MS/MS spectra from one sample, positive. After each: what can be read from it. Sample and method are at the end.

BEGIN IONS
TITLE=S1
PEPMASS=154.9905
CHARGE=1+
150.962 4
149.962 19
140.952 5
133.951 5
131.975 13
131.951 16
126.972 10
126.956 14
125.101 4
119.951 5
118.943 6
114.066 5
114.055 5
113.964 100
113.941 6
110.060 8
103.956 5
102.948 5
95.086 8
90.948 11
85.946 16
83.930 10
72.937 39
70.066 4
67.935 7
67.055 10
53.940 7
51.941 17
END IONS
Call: Likely inorganic or metal-containing ion. It comes off at 7 s.

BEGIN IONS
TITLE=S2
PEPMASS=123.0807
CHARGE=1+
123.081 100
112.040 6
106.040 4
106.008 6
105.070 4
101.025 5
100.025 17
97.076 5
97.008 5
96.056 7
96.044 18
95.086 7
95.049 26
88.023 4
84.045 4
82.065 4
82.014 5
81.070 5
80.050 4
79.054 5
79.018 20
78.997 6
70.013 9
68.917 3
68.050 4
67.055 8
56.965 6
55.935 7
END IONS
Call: Ion C8H11O+, likely [M+H]+ of C8H10O; structure open. It comes off at 7 s.

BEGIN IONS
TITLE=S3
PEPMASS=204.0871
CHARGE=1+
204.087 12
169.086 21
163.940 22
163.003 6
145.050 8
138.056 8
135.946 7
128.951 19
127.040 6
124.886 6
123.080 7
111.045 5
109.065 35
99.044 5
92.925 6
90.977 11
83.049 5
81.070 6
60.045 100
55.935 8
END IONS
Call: Ion formula C8H14NO5+; adduct and structure open. A better scan would help confirm this. It comes off at 8 s.
Peaks:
- 60.045 = C2H6NO+
- 81.070 = C6H9+
- 83.049 = C5H7O+
- 99.044 = C5H7O2+
- 109.065 = C7H9O+ (loss of CH5NO4)
- 111.045 = C6H7O2+ (loss of C2H7NO3)
- 127.040 = C6H7O3+ (loss of C2H7NO2)
- 138.056 = C7H8NO2+ (loss of CH6O3)
- 145.050 = C6H9O4+ (loss of C2H5NO)
- 204.087 = precursor

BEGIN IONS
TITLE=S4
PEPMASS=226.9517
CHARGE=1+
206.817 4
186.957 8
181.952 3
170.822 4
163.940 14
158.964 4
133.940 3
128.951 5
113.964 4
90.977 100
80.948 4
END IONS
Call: Likely inorganic or metal-containing ion. It comes off at 9 s.

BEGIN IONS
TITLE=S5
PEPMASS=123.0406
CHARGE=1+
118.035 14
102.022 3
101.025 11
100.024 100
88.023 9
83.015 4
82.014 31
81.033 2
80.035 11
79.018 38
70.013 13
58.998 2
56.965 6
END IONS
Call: Likely magnesium adduct ion: MgC4H7N2O+. It comes off at 13 s.

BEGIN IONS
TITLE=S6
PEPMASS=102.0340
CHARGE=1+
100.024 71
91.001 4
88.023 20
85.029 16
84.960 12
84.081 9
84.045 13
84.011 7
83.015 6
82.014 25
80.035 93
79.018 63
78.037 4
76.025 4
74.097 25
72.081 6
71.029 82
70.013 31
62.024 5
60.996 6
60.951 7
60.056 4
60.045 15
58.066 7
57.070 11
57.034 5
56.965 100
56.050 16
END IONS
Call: No formula scored well. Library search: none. It comes off at 13 s.

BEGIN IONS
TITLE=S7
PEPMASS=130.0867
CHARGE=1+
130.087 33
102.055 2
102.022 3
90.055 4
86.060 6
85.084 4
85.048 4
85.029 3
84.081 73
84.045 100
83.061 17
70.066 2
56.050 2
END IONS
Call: Tentatively Pipecolic acid, O=C(O)C1CCCCN1 (C6H11NO2, [M+H]+). It comes off at 14 s.
Peaks:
- 84.045 = C4H6NO+ (loss of C2H6O)
- 84.081 = C5H10N+ (loss of CH2O2)
- 86.060 = C4H8NO+ (loss of C2H4O)
- 130.087 = precursor
Structure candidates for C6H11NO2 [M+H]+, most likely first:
- Pipecolic acid, O=C(O)C1CCCCN1, p=0.68
- something else, p=0.32

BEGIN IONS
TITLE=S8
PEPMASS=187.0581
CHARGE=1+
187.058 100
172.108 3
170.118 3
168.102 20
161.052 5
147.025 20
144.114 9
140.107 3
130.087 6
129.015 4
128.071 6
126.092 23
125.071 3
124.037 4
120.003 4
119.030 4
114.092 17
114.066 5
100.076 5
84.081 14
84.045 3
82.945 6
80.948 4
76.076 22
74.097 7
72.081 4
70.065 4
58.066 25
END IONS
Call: Fragments with one fitting formula: 114.066 C4H8N3O+, 84.045 C4H6NO+. No formula scored well. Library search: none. It comes off at 16 s.

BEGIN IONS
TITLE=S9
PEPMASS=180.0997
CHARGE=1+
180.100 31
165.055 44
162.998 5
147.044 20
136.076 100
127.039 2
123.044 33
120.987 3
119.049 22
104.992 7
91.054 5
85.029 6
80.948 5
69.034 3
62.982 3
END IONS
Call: Ion formula C8H15NNaO2+; adduct and structure open. This ion alone may not settle the call. It comes off at 16 s.

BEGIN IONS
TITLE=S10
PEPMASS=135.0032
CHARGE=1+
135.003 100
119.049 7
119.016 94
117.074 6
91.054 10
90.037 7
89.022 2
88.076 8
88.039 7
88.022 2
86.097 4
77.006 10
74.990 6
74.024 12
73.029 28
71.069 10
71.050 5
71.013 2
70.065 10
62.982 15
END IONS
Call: No formula scored well. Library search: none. It comes off at 17 s.

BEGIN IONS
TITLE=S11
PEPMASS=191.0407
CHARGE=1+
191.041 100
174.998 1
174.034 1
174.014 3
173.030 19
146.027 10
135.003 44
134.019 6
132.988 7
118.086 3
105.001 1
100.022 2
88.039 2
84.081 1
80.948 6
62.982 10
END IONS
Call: Mass differences fit H2O to 173.030. No formula scored well. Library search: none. It comes off at 18 s.

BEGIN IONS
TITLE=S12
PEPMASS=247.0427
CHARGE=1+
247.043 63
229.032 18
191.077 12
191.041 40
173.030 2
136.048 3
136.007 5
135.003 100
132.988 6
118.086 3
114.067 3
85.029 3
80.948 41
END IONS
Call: Ion formula probably C7H12NaO8+. This spectrum alone may not be enough to confirm it. Some main peaks are unassigned, so the spectrum may be mixed. It comes off at 18 s.

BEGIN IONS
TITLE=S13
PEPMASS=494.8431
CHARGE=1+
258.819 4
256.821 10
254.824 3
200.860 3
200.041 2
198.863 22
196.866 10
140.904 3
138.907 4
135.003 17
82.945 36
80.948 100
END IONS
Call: Likely inorganic or metal-containing ion. It comes off at 18 s.

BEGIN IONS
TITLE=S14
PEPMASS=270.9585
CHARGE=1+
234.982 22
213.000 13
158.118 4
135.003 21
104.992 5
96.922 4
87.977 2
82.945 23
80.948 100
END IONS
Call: Likely inorganic or metal-containing ion. A better scan would help confirm this. It comes off at 19 s.

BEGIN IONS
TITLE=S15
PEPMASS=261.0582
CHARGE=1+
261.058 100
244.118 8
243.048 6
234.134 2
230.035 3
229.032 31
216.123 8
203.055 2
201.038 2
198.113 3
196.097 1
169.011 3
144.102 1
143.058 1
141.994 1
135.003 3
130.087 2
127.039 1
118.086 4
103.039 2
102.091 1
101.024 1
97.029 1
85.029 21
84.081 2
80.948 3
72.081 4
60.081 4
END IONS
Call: Ion C8H14NaO8+, likely [M+Na]+ of C8H14O8; structure open. A better scan would help confirm this. It comes off at 20 s.
Peaks:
- 85.029 = C4H5O2+
- 101.024 = C4H5O3+
- 103.039 = C4H7O3+
- 127.039 = C6H7O3+
- 169.011 = C5H6NaO5+ (loss of C3H8O3)
- 201.038 = C6H10NaO6+ (loss of C2H4O2)
- 203.055 = C8H11O6+ (loss of H3NaO2)
- 229.032 = C7H10NaO7+ (loss of CH4O)
- 243.048 = C8H12NaO7+ (loss of H2O)
- 261.058 = precursor

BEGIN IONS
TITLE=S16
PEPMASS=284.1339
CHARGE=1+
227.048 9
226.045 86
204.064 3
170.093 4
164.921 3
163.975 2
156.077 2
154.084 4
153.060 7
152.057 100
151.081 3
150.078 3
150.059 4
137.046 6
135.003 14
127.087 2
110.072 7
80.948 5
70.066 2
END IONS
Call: Fragments with one fitting formula: 137.046 C5H5N4O+, 110.072 C5H8N3+. No formula scored well. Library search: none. It comes off at 20 s.

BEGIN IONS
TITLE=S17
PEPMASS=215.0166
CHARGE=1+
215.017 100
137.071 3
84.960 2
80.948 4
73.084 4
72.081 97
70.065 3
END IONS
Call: Ion formula probably C6H8NaO7+. A better scan would help confirm this. It comes off at 21 s.

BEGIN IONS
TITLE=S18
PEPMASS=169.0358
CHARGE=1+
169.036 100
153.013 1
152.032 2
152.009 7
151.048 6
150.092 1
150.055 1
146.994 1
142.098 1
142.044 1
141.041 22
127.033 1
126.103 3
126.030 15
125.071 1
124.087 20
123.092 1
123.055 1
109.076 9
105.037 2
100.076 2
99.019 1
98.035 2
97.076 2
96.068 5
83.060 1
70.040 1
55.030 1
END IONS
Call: [M+H]+ of C5H4N4O3, probably Uric acid, O=c1[nH]c(=O)c2[nH]c(O)nc2[nH]1. Likely class: Imidazopyrimidines. It comes off at 21 s.
Peaks:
- 98.035 = C3H4N3O+ (loss of C2HNO2)
- 99.019 = C3H3N2O2+ (loss of C2H2N2O)
- 126.030 = C4H4N3O2+ (loss of HNCO)
- 141.041 = C4H5N4O2+ (loss of CO)
- 169.036 = precursor
Structure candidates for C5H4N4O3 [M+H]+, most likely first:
- Uric acid, O=c1[nH]c(=O)c2[nH]c(O)nc2[nH]1, p=0.85
- 2,4-dihydro-1H-pyrazolo[4,3-d]pyrimidine-3,5,7-trione, O=c1[nH]c(=O)c2[nH][nH]c(=O)c2[nH]1, p=0.04
- something else, p=0.11

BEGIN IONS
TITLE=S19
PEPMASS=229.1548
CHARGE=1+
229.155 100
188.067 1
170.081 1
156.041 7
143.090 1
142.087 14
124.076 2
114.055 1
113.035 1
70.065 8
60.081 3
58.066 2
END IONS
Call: Tentatively Tmap, CC(C(=O)N1CCCC1C(=O)[O-])[N+](C)(C)C (C11H21N2O3, [M]+). A better scan would help confirm this. It comes off at 21 s.
Peaks:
- 58.066 = C3H8N+
- 60.081 = C3H10N+
- 70.065 = C4H8N+
- 113.035 = C4H5N2O2+
- 114.055 = C5H8NO2+
- 124.076 = C7H10NO+
- 142.087 = C7H12NO2+ (loss of C4H9NO)
- 170.081 = C8H12NO3+ (loss of C3H9N)
- 229.155 = precursor
Structure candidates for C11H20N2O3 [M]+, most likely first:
- Tmap, CC(C(=O)N1CCCC1C(=O)[O-])[N+](C)(C)C, p=0.65
- something else, p=0.35

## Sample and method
Organism: Homo sapiens
Instrument: Q Exactive
Study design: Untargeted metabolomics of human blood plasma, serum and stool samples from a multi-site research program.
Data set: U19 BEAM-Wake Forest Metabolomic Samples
